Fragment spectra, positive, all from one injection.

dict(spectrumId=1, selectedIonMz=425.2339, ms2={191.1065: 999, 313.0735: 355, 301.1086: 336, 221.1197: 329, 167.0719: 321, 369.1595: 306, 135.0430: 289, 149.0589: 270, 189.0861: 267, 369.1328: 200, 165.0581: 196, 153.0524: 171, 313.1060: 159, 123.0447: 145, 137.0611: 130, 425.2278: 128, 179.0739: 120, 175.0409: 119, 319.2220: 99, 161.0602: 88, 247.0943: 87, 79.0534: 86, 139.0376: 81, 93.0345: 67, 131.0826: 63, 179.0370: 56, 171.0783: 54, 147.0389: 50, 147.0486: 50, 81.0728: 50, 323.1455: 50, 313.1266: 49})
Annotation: [M+H]+ of C26H32O5; best candidate, uncertain: Licoricidin, COc1c(CC=C(C)C)c(O)cc2c1CC(c1ccc(O)c(CC=C(C)C)c1O)CO2. Likely class: Isoflavonoids. Confidence 0.58. Elutes at 6.9 min.
Ranked candidates for C26H32O5 [M+H]+: Licoricidin, COc1c(CC=C(C)C)c(O)cc2c1CC(c1ccc(O)c(CC=C(C)C)c1O)CO2 58%; COc1c2c(cc3c1CCC(C)(C)O3)OCC(c1ccc3c(c1O)CCC(C)(C)O3)C2 6%; COc1ccc(C2COc3c(ccc(O)c3CC=C(C)CCC=C(C)C)C2)c(O)c1O 4%; Kanzonol H, COc1c2c(cc3c1CCC(C)(C)O3)OCC(c1ccc(O)c(CC=C(C)C)c1O)C2 3%; something else 29%
Peak formulas, by exact mass: m/z 425.2278 C26H33O5+ (precursor); m/z 323.1455 C24H19O+; m/z 313.1060 C18H17O5+; m/z 301.1086 C17H17O5+; m/z 247.0943 C14H15O4+; m/z 191.1065 C12H15O2+; m/z 167.0719 C9H11O3+; m/z 161.0602 C10H9O2+; m/z 149.0589 C9H9O2+; m/z 139.0376 C7H7O3+; m/z 137.0611 C8H9O2+; m/z 135.0430 C8H7O2+; m/z 123.0447 C7H7O2+; m/z 93.0345 C6H5O+; m/z 79.0534 C6H7+

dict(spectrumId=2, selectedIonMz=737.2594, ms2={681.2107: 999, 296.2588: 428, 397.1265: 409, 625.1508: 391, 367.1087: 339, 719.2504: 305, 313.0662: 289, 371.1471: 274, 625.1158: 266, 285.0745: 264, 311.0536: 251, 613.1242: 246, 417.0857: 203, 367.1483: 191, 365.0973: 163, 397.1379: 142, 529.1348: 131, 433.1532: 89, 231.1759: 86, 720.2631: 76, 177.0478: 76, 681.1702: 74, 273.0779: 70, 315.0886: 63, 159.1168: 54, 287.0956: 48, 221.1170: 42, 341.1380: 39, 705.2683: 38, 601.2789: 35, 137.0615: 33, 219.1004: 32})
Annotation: Formula candidates: C30H45N2O19+ (90% of fragment height). Mass differences fit H2O to 719.2504. Elutes at 7.0 min.

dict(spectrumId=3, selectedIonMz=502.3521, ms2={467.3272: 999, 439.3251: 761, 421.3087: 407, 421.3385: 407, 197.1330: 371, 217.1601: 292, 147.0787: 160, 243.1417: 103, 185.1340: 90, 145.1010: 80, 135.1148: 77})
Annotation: Ion formula probably C30H48NO5+. This ion alone may not settle the call. Confidence 0.73. Elutes at 6.7 min.
Peak formulas, by exact mass: m/z 439.3251 C29H43O3+ loss of CH5NO2; m/z 421.3087 C29H41O2+ loss of CH7NO3; m/z 217.1601 C15H21O+; m/z 197.1330 C15H17+; m/z 185.1340 C14H17+; m/z 145.1010 C11H13+

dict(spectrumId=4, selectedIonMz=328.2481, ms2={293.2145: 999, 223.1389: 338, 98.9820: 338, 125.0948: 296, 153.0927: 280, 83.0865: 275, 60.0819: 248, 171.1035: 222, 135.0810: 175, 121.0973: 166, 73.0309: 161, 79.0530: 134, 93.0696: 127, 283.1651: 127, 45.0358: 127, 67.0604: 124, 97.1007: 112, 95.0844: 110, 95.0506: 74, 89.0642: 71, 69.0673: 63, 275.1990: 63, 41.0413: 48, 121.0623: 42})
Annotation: Ion formula probably C18H34NO4+. This scan alone may not settle the call. Elutes at 6.7 min.

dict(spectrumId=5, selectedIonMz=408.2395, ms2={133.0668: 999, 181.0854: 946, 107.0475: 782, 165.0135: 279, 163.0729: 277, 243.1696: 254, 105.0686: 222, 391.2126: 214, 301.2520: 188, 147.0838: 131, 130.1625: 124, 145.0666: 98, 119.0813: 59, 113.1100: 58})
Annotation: Ion formula C22H34NO6+; adduct and structure open. This scan alone may not settle the call. Elutes at 7.0 min.

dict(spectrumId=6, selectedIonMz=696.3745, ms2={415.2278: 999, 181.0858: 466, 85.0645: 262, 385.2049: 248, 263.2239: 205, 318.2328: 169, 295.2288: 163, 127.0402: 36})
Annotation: Formula candidates: C39H54NO10+ (100% of fragment height). Elutes at 7.2 min.

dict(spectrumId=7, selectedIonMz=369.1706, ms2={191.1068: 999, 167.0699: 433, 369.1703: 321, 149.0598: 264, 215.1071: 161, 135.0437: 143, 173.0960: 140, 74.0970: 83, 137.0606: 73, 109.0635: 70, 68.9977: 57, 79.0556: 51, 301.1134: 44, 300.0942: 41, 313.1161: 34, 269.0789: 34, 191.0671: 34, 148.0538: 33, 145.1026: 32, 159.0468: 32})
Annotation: Ion formula probably C22H25O5+. Confidence 0.51. Elutes at 6.8 min.
Peak formulas, by exact mass: m/z 369.1703 C22H25O5+ (precursor); m/z 215.1071 C14H15O2+; m/z 191.1068 C12H15O2+; m/z 173.0960 C12H13O+; m/z 167.0699 C9H11O3+; m/z 149.0598 C9H9O2+; m/z 137.0606 C8H9O2+; m/z 135.0437 C8H7O2+; m/z 109.0635 C7H9O+; m/z 79.0556 C6H7+; m/z 68.9977 C3HO2+

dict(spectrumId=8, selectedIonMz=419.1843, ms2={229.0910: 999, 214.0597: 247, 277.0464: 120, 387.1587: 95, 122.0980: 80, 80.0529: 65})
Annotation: Formula candidates: C18H31N2O7S+ (85% of fragment height). Low-mass fragments fit 122.0980 C8H12N+. Elutes at 6.8 min.

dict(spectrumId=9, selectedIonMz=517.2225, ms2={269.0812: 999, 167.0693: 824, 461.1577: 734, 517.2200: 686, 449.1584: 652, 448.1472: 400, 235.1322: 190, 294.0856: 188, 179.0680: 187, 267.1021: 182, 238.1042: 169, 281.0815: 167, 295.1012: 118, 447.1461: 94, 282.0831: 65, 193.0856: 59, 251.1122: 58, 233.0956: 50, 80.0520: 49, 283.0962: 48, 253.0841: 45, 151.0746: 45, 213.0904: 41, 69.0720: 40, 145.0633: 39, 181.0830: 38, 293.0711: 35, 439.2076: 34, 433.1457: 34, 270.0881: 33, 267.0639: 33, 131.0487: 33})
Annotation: Mass differences fit C4H8 to 461.1577, C5H8 to 449.1584. Elutes at 7.4 min.

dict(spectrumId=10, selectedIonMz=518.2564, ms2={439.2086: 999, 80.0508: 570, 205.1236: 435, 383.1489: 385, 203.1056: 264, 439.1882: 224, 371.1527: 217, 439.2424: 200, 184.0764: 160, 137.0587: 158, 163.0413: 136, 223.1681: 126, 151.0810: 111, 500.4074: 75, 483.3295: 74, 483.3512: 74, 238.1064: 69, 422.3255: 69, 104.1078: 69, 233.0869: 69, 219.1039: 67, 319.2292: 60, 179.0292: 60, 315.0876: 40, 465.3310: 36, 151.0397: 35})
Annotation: Low-mass fragments fit 104.1078 C5H14NO+, 80.0508 C5H6N+. Elutes at 7.3 min.

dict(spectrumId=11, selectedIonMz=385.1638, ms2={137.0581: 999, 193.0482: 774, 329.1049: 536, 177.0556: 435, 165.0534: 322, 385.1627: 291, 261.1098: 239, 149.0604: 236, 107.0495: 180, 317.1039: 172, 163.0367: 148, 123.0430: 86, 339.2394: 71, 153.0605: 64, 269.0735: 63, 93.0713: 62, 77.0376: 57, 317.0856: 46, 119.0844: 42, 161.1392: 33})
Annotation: Ion formula C22H25O6+; adduct and structure open. Likely class: Isoflavonoids. Confidence 1.00. Elutes at 7.0 min.
Peak formulas, by exact mass: m/z 385.1627 C22H25O6+ (precursor); m/z 329.1049 C18H17O6+ loss of C4H8; m/z 317.1039 C17H17O6+ loss of C5H8; m/z 261.1098 C15H17O4+; m/z 193.0482 C10H9O4+; m/z 177.0556 C10H9O3+; m/z 165.0534 C9H9O3+; m/z 149.0604 C9H9O2+; m/z 123.0430 C7H7O2+; m/z 119.0844 C9H11+; m/z 107.0495 C7H7O+; m/z 93.0713 C7H9+; m/z 77.0376 C6H5+

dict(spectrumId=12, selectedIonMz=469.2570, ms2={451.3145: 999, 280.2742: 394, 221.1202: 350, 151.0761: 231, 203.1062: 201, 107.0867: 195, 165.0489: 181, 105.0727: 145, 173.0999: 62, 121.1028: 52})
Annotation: Low-mass fragments fit 121.1028 C9H13+, 107.0867 C8H11+. Elutes at 6.8 min.

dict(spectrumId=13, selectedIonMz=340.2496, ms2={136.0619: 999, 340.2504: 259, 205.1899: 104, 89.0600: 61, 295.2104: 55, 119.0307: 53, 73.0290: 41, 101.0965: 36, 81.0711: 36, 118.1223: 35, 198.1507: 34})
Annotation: Formula candidates: C19H34NO4+ (72% of fragment height). Assuming C19H34NO4+: peaks explained: 136.0619 C4H10NO4+, 73.0290 C3H5O2+. Elutes at 6.8 min.

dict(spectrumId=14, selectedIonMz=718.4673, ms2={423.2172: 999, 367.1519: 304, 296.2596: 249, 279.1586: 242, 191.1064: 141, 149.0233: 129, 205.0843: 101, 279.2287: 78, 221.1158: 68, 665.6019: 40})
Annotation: Formula candidates: C44H64NO7+ (87% of fragment height). Elutes at 7.0 min.

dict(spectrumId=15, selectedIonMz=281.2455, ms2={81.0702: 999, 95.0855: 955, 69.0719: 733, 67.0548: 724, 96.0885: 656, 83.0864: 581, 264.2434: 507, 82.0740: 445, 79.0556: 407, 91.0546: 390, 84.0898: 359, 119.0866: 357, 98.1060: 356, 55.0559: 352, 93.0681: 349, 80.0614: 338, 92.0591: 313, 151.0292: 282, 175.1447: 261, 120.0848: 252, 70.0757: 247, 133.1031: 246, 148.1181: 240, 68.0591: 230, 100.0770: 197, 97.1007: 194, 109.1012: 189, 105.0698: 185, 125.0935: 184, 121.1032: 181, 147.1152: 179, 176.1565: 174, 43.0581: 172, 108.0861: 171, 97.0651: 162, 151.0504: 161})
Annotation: Ion formula probably C18H33O2+. Some main peaks are unassigned, so the spectrum may be mixed. Elutes at 7.3 min.

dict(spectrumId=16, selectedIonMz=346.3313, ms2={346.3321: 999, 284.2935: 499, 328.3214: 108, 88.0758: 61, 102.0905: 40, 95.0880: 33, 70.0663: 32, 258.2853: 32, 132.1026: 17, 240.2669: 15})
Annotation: Tentatively 2-[2-(2-hydroxyethoxy)ethyl-tetradecylamino]ethanol, CCCCCCCCCCCCCCN(CCO)CCOCCO or a related isomer (C20H43NO3, [M+H]+). Likely class: Organonitrogen compounds. Confidence 0.63. Elutes at 6.5 min.
Ranked candidates for C20H43NO3 [M+H]+: 2-[2-(2-hydroxyethoxy)ethyl-tetradecylamino]ethanol, CCCCCCCCCCCCCCN(CCO)CCOCCO 63%; something else 37%
Peak formulas, by exact mass: m/z 346.3321 C20H44NO3+ (precursor); m/z 328.3214 C20H42NO2+ loss of H2O; m/z 284.2935 C18H38NO+ loss of C2H6O2; m/z 102.0905 C5H12NO+; m/z 88.0758 C4H10NO+; m/z 70.0663 C4H8N+

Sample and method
Source given for the study: unidentified soil organisms
MS platform: TripleTOF 5600
Study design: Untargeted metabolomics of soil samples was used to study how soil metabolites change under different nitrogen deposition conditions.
Material: soil
Method: positive mode, TripleTOF 5600
Title: Nitrogen deposition soil samples
Keywords: untargeted soil metabolomics
